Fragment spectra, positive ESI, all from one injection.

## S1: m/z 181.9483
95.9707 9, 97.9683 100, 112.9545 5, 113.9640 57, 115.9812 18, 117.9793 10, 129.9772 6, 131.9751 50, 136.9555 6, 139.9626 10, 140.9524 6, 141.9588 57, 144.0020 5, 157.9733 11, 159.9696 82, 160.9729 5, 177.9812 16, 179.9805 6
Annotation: Likely inorganic or metal-containing ion. Confidence 0.80. Observed at 898 s.

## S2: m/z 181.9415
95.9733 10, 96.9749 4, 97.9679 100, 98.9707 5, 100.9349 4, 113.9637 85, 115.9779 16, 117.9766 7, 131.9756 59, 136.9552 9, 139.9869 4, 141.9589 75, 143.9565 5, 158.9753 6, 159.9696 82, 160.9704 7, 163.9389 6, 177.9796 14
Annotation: Likely inorganic or metal-containing ion. Confidence 0.80. Observed at 900 s.

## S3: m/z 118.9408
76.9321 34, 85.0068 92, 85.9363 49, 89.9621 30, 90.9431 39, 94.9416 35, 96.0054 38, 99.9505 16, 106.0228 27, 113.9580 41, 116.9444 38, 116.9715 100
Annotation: Likely inorganic or metal-containing ion. Confidence 0.65. Observed at 901 s.

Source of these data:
Organism or sample type: Mus musculus
Mass spectrometer: maXis
Preparation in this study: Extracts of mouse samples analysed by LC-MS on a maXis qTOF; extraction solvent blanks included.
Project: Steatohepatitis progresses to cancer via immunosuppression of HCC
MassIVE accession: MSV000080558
